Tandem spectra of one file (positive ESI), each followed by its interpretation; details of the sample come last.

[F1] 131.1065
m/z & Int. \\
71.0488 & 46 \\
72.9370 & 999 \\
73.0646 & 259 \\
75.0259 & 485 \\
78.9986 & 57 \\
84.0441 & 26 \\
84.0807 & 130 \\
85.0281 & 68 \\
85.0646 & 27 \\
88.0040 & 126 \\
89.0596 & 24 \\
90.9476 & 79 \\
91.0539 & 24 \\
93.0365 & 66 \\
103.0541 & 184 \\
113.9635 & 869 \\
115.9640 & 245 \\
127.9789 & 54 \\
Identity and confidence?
By mass alone: 84.0807 C5H10N+, 73.0646 C4H9O+. No formula scored well. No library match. RT 341 s.

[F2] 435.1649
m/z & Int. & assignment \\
63.9658 & 28 &  \\
98.9844 & 49 &  \\
105.1189 & 37 &  \\
131.0491 & 68 & C9H7O+ \\
137.0593 & 218 & C8H9O2+ \\
149.0596 & 183 & C9H9O2+ \\
153.0178 & 39 &  \\
157.0833 & 67 &  \\
159.0440 & 124 & C10H7O2+ \\
163.0387 & 33 &  \\
165.0909 & 44 & C10H13O2+ \\
167.0699 & 353 & C9H11O3+ \\
177.0544 & 999 & C10H9O3+ \\
207.0662 & 32 &  \\
209.0809 & 133 & C11H13O4+ \\
214.0302 & 30 &  \\
331.1172 & 49 & C18H19O6+ \\
409.3949 & 36 &  \\
What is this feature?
Tentative composition C22H27O9+. This scan alone may not settle the call. Estimated probability 0.80. RT 329 s.
Candidates for C22H26O9 [M+H]+, with the chance of each: Ciwujiatone, COc1cc(C(=O)C2COC(c3cc(OC)c(O)c(OC)c3)C2CO)cc(OC)c1O, p=0.15 | COCOc1cc(O)c(C(=O)C=Cc2ccc(OC)c(OCOC)c2)c(OCOC)c1, p=0.07 | none of these, p=0.78

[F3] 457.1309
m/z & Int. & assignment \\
79.9164 & 39 &  \\
80.0044 & 42 &  \\
119.0488 & 58 & C8H7O+ \\
125.0594 & 45 & C7H9O2+ \\
137.0596 & 220 & C8H9O2+ \\
147.0437 & 999 & C9H7O2+ \\
167.0702 & 239 & C9H11O3+ \\
177.0539 & 42 & C10H9O3+ \\
179.0703 & 200 & C10H11O3+ \\
181.0492 & 39 &  \\
189.2172 & 46 &  \\
195.0651 & 151 & C10H11O4+ \\
225.0751 & 52 & C11H13O5+ \\
263.0523 & 169 & C11H12NaO6+ \\
279.0853 & 59 & C14H15O6+ \\
295.0782 & 671 & C12H16NaO7+ \\
401.0315 & 36 &  \\
457.1309 & 68 & C18H26NaO12+ precursor \\
Best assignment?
C18H26NaO12+; most likely C18H26O12 as [M+Na]+. No structure assigned. This scan alone may not settle the call. Estimated probability 0.83. RT 342 s.
Candidates for C18H26O12 [M+Na]+, with the chance of each: COC(=O)CC1C(C(=O)OC)=COC(OC2OC(CO)C(O)C(O)C2O)C1=CCO, p=0.33 | none of these, p=0.67

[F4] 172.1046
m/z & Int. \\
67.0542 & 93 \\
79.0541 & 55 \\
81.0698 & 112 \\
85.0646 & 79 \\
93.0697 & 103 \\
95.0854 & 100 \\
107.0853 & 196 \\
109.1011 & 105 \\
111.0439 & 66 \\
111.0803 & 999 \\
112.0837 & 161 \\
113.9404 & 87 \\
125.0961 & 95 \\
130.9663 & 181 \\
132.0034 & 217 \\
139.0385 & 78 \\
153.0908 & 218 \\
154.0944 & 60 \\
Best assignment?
Tentative composition C9H15O3+. What was isolated is the M+1 isotope of that ion. Estimated probability 0.72. RT 323 s.

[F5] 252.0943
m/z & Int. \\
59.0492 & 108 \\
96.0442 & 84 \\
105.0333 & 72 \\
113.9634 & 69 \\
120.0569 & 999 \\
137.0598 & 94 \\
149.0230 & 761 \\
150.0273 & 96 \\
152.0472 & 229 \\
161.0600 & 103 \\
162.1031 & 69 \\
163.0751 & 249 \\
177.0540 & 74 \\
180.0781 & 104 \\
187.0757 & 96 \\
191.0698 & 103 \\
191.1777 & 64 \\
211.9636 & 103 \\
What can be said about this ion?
Tentative composition C13H15O5+. What was isolated is the M+1 isotope of that ion. Estimated probability 0.74. RT 310 s.

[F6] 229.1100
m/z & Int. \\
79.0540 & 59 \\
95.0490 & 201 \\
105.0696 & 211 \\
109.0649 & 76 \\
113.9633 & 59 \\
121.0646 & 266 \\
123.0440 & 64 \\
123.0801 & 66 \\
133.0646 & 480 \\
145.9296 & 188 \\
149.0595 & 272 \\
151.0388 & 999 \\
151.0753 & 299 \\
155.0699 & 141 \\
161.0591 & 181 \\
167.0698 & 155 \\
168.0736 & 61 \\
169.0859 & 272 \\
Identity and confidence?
By mass alone: 123.0801 C8H11O+, 121.0646 C8H9O+, 109.0649 C7H9O+, 105.0696 C8H9+, 95.0490 C6H7O+, 79.0540 C6H7+. No formula scored well. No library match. RT 346 s.

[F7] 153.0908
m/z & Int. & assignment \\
65.0385 & 94 & C5H5+ (C4H8O2 lost) \\
73.0647 & 936 & C4H9O+ (C5H4O lost) \\
79.0541 & 132 & C6H7+ (C3H6O2 lost) \\
81.0697 & 226 & C6H9+ (C3H4O2 lost) \\
89.0595 & 537 &  \\
93.0332 & 97 & C6H5O+ (C3H8O lost) \\
93.0697 & 219 & C7H9+ (C2H4O2 lost) \\
107.0853 & 328 & C8H11+ (CH2O2 lost) \\
109.0645 & 104 & C7H9O+ (C2H4O lost) \\
111.0440 & 148 & C6H7O2+ (C3H6 lost) \\
111.0803 & 171 & C7H11O+ (C2H2O lost) \\
112.0391 & 235 &  \\
117.0907 & 158 &  \\
122.0235 & 271 &  \\
125.0594 & 217 & C7H9O2+ (C2H4 lost) \\
135.1013 & 388 &  \\
140.0340 & 999 &  \\
153.0908 & 224 & C9H13O2+ precursor \\
What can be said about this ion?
Composition C9H13O2+; not identified further. Estimated probability 0.99. RT 340 s.

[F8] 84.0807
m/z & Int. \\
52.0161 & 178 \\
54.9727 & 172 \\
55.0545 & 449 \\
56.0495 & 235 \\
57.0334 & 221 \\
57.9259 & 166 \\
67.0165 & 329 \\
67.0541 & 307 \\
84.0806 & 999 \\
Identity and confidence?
Composition C5H10N+; not identified further. RT 343 s.

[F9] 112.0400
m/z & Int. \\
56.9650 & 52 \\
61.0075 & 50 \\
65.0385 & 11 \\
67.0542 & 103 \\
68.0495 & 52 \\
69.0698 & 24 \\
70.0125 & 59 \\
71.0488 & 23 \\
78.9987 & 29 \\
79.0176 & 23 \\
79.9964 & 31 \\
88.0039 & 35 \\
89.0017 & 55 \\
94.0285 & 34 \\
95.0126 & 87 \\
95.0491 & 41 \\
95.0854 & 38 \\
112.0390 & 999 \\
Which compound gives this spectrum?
C5H6NO2+; most likely C5H5NO2 as [M+H]+. No structure assigned. RT 308 s.

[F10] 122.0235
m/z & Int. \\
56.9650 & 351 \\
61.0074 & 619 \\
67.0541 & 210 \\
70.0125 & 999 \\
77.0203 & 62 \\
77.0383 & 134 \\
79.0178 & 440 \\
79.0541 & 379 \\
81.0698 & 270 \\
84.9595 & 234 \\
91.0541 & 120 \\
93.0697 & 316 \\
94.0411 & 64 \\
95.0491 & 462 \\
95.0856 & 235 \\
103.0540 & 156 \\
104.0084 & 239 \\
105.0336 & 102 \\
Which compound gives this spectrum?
Composition C6H4NO2+; not identified further. Some main peaks are unassigned, so the spectrum may be mixed. RT 328 s.

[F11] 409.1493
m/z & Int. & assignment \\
95.0487 & 56 & C6H7O+ \\
125.0594 & 460 & C7H9O2+ \\
133.0651 & 41 & C9H9O+ \\
135.0436 & 104 & C8H7O2+ \\
137.0591 & 179 & C8H9O2+ \\
149.0593 & 232 & C9H9O2+ \\
151.0386 & 999 & C8H7O3+ \\
151.0754 & 45 & C9H11O2+ \\
152.0421 & 63 &  \\
153.0543 & 108 & C8H9O3+ \\
155.0702 & 41 & C8H11O3+ \\
165.0546 & 145 & C9H9O3+ \\
167.0700 & 130 & C9H11O3+ \\
169.0857 & 204 & C9H13O3+ \\
170.0881 & 44 &  \\
177.0543 & 176 & C10H9O3+ \\
195.0646 & 154 & C10H11O4+ \\
213.0765 & 54 &  \\
Annotation?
C20H25O9+; most likely C20H24O9 as [M+H]+. No structure assigned. Estimated probability 0.84. RT 331 s.
Candidates for C20H24O9 [M+H]+, with the chance of each: COc1cc(C(=O)C(CO)Oc2ccc(C(O)C(O)CO)cc2OC)ccc1O (in silico), p=0.08 | COc1cc(C(O)C(CO)Oc2c(OC)cc(C(=O)CO)cc2OC)ccc1O, p=0.03 | none of these, p=0.89

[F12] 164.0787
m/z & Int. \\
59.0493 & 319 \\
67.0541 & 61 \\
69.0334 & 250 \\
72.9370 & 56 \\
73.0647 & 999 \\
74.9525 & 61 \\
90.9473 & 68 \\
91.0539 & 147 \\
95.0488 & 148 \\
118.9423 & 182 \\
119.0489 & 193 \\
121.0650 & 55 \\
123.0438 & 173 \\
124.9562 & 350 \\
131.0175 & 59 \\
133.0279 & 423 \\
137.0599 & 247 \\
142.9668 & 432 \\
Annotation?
By mass alone: 95.0488 C6H7O+, 73.0647 C4H9O+, 69.0334 C4H5O+, 67.0541 C5H7+, 59.0493 C3H7O+. No formula scored well. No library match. RT 314 s.

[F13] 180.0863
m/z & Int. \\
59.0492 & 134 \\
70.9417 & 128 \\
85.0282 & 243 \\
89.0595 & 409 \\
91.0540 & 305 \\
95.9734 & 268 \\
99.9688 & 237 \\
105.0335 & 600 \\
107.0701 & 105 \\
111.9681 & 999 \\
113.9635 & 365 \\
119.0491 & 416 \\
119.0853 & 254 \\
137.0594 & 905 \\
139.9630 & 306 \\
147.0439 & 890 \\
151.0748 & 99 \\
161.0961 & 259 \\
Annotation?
C6H14NO5+; most likely C6H10O5 as [M+NH4]+. No structure assigned. Some main peaks are unassigned, so the spectrum may be mixed. RT 313 s.

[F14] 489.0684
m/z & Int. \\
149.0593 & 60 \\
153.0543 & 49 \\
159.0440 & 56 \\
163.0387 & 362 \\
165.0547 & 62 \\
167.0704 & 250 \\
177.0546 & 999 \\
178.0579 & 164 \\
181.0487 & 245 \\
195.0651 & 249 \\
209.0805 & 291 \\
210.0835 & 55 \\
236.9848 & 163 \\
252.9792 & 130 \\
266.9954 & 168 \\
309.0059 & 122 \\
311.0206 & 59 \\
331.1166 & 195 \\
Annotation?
Neutral losses: C6H12O6 to 309.0059. By mass alone: 167.0704 C9H11O3+. Tentative formulas, best first: C19H21O13S+ (score 0.45, explains 92%). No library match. RT 355 s.

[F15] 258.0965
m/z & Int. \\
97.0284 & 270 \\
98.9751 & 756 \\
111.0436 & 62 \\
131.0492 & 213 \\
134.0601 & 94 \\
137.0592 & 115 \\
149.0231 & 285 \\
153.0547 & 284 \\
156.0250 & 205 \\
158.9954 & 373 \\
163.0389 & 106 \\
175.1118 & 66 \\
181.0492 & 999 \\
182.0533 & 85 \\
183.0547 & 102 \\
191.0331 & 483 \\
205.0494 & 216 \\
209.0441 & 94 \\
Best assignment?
By mass alone: 153.0547 C8H9O3+, 111.0436 C6H7O2+, 97.0284 C5H5O2+. No formula scored well. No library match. RT 350 s.

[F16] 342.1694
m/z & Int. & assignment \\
58.0653 & 539 & C3H8N+ \\
75.0258 & 95 &  \\
137.0597 & 87 & C8H9O2+ \\
153.0180 & 39 &  \\
163.0385 & 93 & C9H7O3+ \\
163.0751 & 45 & C10H11O2+ \\
179.0323 & 38 &  \\
181.0488 & 53 & C9H9O4+ \\
219.0812 & 32 &  \\
237.0912 & 50 & C16H13O2+ \\
265.0853 & 796 & C17H13O3+ (C3H11NO lost) \\
266.0896 & 114 &  \\
279.0989 & 44 &  \\
282.0880 & 150 & C17H14O4+• \\
297.1114 & 999 & C18H17O4+ (C2H7N lost) \\
298.1151 & 146 &  \\
299.1268 & 215 & C18H19O4+ (C2H5N lost) \\
342.1685 & 825 & C20H24NO4+ precursor \\
Best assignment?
Composition C20H24NO4+; not identified further. Likely class: Aporphines. Estimated probability 1.00. RT 315 s.
Candidates for C20H23NO4 [M+H]+, with the chance of each: Magnoflorine, COc1cc2c3c(c1[O-])-c1c(ccc(OC)c1O)CC3[N+](C)(C)CC2, p=0.30 | none of these, p=0.70

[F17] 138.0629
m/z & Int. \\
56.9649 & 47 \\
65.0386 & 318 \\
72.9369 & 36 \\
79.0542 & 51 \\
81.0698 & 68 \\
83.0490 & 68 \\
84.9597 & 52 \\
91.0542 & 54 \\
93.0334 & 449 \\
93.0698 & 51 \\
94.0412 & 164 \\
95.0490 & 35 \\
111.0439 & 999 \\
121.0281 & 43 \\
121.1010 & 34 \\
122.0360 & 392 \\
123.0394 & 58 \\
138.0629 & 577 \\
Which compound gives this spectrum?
No formula scored well. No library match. RT 329 s.

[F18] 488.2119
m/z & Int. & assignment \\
121.0646 & 48 & C8H9O+ \\
131.0492 & 43 & C9H7O+ \\
137.0599 & 22 &  \\
149.0593 & 73 & C9H9O2+ \\
159.0440 & 68 & C10H7O2+ \\
167.0702 & 227 & C9H11O3+ \\
177.0544 & 999 & C10H9O3+ \\
178.0586 & 57 &  \\
195.0651 & 312 & C10H11O4+ \\
209.0804 & 293 & C11H13O4+ \\
225.0761 & 52 & C11H13O5+ \\
331.1175 & 120 &  \\
Annotation?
C22H34NO11+; most likely C22H30O11 as [M+NH4]+. No structure assigned. Estimated probability 0.88. RT 332 s.

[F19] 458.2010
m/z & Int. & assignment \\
119.0490 & 65 & C8H7O+ \\
137.0594 & 126 & C8H9O2+ \\
147.0438 & 999 & C9H7O2+ \\
167.0695 & 156 & C9H11O3+ \\
179.0699 & 182 & C10H11O3+ \\
195.0655 & 72 & C10H11O4+ \\
209.0812 & 20 &  \\
225.0755 & 30 &  \\
301.1064 & 54 &  \\
Best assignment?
Tentatively COc1cc(C(O)C(CO)Oc2c(OC)cc(C(O)C(O)CO)cc2OC)ccc1O or a related isomer (C21H28O10, [M+NH4]+). Estimated probability 0.51. RT 335 s.
Candidates for C21H28O10 [M+NH4]+, with the chance of each: COc1cc(C(O)C(CO)Oc2c(OC)cc(C(O)C(O)CO)cc2OC)ccc1O, p=0.31 | none of these, p=0.69

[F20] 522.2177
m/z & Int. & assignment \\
57.0334 & 30 &  \\
69.0335 & 40 &  \\
71.9733 & 24 &  \\
73.0281 & 57 & C3H5O2+ \\
85.0282 & 63 & C4H5O2+ \\
97.0282 & 111 & C5H5O2+ \\
105.0696 & 54 & C8H9+ \\
115.0390 & 52 & C5H7O3+ \\
131.8634 & 27 &  \\
133.0647 & 255 & C9H9O+ \\
137.0597 & 122 & C8H9O2+ \\
146.8526 & 28 &  \\
161.0594 & 999 & C10H9O2+ \\
162.0636 & 42 &  \\
167.0707 & 44 & C9H11O3+ \\
190.9017 & 31 &  \\
193.0862 & 388 & C11H13O3+ \\
234.8680 & 30 &  \\
Annotation?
Tentatively COc1cc(C=CCO)cc(OC)c1OC1OC(CO)C(O)C(O)C1OC1OCC(O)(CO)C1O or a related isomer (C22H32O13, [M+NH4]+). Likely class: Organooxygen compounds. Estimated probability 0.52. RT 333 s.
Candidates for C22H32O13 [M+NH4]+, with the chance of each: Tinosinen, COc1cc(C=CCO)cc(OC)c1OC1OC(CO)C(O)C(OC2OCC(O)(CO)C2O)C1O, p=0.28 | COc1cc(C=CCO)cc(OC)c1OC1OC(CO)C(O)C(O)C1OC1OCC(O)(CO)C1O, p=0.19 | COc1cc(C=CCO)cc(OC2OC(CO)C(O)C(O)C2OC2OCC(O)(CO)C2O)c1OC, p=0.05 | COc1cc(C=CCO)cc(OC)c1OC1OCC(O)(COC2OC(CO)C(O)C(O)C2O)C1O, p=0.05 | COc1cc(C=CCO)cc(OC)c1OC1OC(COC2OCC(O)(CO)C2O)C(O)C(O)C1O, p=0.05 | none of these, p=0.38

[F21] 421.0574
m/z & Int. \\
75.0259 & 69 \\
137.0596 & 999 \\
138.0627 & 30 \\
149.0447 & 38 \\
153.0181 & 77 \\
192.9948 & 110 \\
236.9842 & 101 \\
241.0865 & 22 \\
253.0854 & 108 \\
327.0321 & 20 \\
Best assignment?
Tentative formulas, best first: C19H17O9S+ (score 0.26, explains 78%); C18H14N4NaO5S+ (score 0.10, explains 85%). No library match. RT 330 s.

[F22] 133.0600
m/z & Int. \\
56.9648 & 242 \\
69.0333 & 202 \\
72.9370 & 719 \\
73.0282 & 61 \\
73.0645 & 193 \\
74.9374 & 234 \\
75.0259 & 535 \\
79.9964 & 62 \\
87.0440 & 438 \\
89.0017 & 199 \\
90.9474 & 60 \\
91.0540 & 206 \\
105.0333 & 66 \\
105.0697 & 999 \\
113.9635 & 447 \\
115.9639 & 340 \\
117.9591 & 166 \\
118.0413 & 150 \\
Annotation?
By mass alone: 87.0440 C4H7O2+, 73.0282 C3H5O2+. No formula scored well. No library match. RT 311 s.

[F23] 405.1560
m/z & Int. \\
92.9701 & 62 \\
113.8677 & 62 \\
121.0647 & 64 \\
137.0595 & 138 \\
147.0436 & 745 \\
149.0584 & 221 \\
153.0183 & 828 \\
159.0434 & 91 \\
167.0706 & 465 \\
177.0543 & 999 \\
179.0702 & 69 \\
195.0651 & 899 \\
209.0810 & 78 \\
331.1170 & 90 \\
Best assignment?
By mass alone: 167.0706 C9H11O3+, 121.0647 C8H9O+. Tentative formulas, best first: C22H21N4O4+ (score 0.16, explains 89%). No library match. RT 323 s.

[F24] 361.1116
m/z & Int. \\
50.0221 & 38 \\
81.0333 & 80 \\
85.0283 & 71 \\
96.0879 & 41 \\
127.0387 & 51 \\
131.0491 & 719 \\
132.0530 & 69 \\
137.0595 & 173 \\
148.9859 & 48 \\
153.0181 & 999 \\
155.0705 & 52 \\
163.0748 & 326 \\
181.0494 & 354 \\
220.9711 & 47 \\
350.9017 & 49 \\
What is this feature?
Neutral losses: C6H12O6 to 181.0494. Tentative formulas, best first: C15H21O10+ (score 0.58, explains 77%). If right, neutral C15H20O10, [M+H]+. Under C15H21O10+: fragment formulas: 181.0494 C9H9O4+, 163.0748 C10H11O2+, 155.0705 C8H11O3+, 153.0181 C7H5O4+, 137.0595 C8H9O2+, 131.0491 C9H7O+, 127.0387 C6H7O3+, 85.0283 C4H5O2+, 81.0333 C5H5O+. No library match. RT 312 s.

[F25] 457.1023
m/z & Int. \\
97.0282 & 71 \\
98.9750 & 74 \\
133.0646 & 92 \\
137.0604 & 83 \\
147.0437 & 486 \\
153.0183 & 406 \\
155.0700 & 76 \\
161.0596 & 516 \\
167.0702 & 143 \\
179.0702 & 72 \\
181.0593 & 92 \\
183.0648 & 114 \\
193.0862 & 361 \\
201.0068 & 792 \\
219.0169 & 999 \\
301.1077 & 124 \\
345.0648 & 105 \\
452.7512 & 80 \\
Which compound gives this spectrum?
By mass alone: 167.0702 C9H11O3+, 155.0700 C8H11O3+, 97.0282 C5H5O2+. No formula scored well. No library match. RT 310 s.

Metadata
Organisms in the study include: Bacteria, Fungi
Mass spectrometer: Q Exactive Plus
Study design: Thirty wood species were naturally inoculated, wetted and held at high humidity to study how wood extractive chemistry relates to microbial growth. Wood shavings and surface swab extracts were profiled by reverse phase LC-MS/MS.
Extract: 50% methanol soak
Material: wood shavings extract
Method: reverse phase LC-MS/MS, Q Exactive Plus
Title: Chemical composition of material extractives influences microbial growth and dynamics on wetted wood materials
